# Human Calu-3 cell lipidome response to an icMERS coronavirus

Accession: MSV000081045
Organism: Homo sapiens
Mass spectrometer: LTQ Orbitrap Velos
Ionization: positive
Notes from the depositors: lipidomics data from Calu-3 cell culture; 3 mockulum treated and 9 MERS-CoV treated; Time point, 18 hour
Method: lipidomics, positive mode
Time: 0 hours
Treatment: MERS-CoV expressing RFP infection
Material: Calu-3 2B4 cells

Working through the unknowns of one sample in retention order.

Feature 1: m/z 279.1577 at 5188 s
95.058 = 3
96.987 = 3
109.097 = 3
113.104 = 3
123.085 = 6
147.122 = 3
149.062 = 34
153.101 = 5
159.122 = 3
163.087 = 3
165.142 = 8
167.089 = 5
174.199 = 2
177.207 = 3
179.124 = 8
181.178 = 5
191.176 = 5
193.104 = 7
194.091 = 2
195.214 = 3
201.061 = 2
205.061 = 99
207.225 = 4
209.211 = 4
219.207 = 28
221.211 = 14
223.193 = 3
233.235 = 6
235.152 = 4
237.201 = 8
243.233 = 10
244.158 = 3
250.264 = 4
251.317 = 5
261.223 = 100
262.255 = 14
The ion is C16H23O4+. This scan alone may not settle the call. Some main peaks are unassigned, so the spectrum may be mixed.

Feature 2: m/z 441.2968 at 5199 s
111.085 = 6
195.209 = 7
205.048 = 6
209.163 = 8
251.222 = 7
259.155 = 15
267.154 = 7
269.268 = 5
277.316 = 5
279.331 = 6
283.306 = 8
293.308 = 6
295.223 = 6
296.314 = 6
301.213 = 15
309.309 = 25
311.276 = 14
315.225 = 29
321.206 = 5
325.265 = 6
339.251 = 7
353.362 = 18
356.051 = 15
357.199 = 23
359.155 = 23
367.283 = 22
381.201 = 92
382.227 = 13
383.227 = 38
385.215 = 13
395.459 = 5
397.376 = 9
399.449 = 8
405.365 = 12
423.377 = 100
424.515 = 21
Ion formula probably C26H42NaO4+. This scan alone may not settle the call.

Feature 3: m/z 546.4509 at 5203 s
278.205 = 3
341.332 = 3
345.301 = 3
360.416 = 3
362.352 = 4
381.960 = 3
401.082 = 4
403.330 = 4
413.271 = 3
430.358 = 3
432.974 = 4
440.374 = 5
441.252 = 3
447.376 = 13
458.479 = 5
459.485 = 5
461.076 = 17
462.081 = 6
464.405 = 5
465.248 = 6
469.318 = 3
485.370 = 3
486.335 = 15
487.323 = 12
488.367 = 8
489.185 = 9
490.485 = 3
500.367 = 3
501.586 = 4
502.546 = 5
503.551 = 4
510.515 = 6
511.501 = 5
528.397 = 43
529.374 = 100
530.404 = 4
Ion formula probably C34H60NO4+. This scan alone may not settle the call. Some main peaks are unassigned, so the spectrum may be mixed.

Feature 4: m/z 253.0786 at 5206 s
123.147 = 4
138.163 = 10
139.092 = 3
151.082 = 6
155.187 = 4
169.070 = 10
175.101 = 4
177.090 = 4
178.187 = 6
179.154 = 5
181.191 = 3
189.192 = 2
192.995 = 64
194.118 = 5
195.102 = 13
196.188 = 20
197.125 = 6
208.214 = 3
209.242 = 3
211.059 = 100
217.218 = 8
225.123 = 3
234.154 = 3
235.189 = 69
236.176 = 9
[M+H]+ of C15H12N2S; a weak lead is Nc1nc(-c2ccc(-c3ccccc3)cc2)cs1 or something close to it. Some main peaks are unassigned, so the spectrum may be mixed.

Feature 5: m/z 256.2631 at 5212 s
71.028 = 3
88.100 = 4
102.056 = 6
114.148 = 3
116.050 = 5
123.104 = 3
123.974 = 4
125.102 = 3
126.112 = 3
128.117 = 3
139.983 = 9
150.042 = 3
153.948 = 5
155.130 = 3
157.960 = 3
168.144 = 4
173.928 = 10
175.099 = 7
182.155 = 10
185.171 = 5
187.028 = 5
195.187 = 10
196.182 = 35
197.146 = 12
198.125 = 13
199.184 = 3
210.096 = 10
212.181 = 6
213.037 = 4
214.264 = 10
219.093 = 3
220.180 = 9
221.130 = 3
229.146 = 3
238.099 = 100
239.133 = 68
Ion formula probably C16H34NO+. Some main peaks are unassigned, so the spectrum may be mixed.

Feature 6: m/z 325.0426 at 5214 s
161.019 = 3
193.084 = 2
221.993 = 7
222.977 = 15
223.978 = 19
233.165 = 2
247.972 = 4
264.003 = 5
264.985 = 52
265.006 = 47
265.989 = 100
Probably not a sample metabolite as such: calcium adduct ion, CaC16H15NO2S+. Estimated probability 0.63.

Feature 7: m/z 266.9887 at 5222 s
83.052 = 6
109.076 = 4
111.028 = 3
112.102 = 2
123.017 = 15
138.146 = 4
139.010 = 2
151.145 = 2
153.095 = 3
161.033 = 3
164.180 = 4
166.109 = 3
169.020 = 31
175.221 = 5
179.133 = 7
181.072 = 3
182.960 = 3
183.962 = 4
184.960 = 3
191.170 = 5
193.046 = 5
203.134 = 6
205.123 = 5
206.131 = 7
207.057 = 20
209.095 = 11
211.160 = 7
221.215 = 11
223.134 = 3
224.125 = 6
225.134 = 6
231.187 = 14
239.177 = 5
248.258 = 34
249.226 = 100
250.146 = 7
Likely inorganic or metal-containing ion. This scan alone may not settle the call. Estimated probability 0.78.

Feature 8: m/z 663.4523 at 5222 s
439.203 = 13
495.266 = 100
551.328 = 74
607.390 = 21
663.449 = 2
[M+H]+ of C42H63O4P; best candidate, uncertain: Tris(2,4-di-tert-butylphenyl)phosphate, CC(C)(C)c1ccc(OP(=O)(Oc2ccc(C(C)(C)C)cc2C(C)(C)C)Oc2ccc(C(C)(C)C)cc2C(C)(C)C)c(C(C)(C)C)c1. Likely class: Organic phosphoric acids and derivatives. Estimated probability 0.54.
Fragment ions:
439.203 C26H32O4P+
495.266 C30H40O4P+
551.328 C34H48O4P+
607.390 C38H56O4P+
663.449 C42H64O4P+ (precursor)
Structure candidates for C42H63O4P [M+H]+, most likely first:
Tris(2,4-di-tert-butylphenyl)phosphate, CC(C)(C)c1ccc(OP(=O)(Oc2ccc(C(C)(C)C)cc2C(C)(C)C)Oc2ccc(C(C)(C)C)cc2C(C)(C)C)c(C(C)(C)C)c1: 0.54
tris(3,5-ditert-butylphenyl) phosphate, CC(C)(C)c1cc(OP(=O)(Oc2cc(C(C)(C)C)cc(C(C)(C)C)c2)Oc2cc(C(C)(C)C)cc(C(C)(C)C)c2)cc(C(C)(C)C)c1: 0.04
none of these: 0.42

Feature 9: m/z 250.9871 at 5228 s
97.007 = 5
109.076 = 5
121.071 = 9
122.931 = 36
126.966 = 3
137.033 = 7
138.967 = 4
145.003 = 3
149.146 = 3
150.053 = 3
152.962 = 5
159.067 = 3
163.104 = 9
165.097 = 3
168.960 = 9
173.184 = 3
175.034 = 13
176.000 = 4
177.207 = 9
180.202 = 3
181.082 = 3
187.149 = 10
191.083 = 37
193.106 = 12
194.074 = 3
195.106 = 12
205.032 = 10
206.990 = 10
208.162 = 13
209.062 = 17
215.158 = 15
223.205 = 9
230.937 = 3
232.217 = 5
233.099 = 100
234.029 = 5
Likely inorganic or metal-containing ion. This scan alone may not settle the call. Estimated probability 0.78.

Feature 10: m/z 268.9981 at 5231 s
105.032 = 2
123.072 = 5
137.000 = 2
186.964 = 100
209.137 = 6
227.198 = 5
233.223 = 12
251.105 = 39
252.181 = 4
Probably not a sample metabolite as such: salt cluster ion, C6H9O6Na4+. This scan alone may not settle the call. Estimated probability 0.95.

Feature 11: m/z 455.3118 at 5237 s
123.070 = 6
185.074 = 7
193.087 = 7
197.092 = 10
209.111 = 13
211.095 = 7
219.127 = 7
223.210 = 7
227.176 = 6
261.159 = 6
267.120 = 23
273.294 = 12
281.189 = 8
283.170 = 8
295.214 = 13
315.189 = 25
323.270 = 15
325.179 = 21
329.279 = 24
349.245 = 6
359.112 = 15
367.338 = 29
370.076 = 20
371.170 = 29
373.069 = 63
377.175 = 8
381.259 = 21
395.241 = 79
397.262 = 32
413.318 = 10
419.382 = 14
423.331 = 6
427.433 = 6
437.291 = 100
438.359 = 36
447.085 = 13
Ion formula probably C27H44NaO4+. Another ion of the same compound would help confirm this.

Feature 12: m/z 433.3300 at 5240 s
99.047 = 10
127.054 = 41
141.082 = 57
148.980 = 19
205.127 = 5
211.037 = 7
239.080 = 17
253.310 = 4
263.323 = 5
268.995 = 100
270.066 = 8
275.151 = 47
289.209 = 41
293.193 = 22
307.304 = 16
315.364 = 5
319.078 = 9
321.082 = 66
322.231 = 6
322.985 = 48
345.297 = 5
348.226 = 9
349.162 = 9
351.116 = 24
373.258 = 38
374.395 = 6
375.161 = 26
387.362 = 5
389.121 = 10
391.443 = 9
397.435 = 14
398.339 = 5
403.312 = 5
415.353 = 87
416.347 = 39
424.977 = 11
Ion formula probably C27H45O4+. This scan alone may not settle the call. Some main peaks are unassigned, so the spectrum may be mixed.

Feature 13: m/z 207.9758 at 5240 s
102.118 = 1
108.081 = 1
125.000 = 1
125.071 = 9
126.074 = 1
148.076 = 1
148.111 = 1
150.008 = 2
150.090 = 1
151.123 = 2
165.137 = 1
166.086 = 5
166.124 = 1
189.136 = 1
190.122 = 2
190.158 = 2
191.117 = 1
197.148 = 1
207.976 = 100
No formula scored well. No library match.

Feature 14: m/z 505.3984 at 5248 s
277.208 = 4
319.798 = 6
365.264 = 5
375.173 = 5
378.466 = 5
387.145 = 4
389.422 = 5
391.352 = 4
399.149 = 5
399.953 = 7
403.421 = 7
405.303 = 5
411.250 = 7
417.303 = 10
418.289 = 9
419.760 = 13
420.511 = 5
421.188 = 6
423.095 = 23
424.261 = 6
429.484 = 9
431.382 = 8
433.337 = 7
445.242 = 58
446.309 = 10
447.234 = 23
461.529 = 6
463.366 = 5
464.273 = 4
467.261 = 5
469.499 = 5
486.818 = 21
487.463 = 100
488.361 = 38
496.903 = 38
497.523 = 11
Ion formula probably C30H53N2O4+. This scan alone may not settle the call.

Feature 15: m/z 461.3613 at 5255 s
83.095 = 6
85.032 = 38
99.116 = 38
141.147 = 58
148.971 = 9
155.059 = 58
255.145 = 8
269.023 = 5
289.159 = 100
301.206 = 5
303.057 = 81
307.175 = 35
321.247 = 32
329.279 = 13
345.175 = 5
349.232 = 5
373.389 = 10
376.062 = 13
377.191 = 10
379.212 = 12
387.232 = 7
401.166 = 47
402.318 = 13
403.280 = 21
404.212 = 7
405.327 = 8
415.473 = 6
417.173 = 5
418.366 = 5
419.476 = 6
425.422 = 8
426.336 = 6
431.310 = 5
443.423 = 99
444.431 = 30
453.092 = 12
Ion formula probably C29H49O4+. This scan alone may not settle the call. Some main peaks are unassigned, so the spectrum may be mixed.

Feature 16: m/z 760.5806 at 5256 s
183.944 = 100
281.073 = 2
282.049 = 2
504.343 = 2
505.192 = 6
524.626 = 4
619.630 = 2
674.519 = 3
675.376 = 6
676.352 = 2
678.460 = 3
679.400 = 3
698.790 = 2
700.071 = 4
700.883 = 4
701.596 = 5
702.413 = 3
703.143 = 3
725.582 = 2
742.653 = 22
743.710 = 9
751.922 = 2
Ion formula probably C42H83NO8P+. This scan alone may not settle the call. Some main peaks are unassigned, so the spectrum may be mixed.
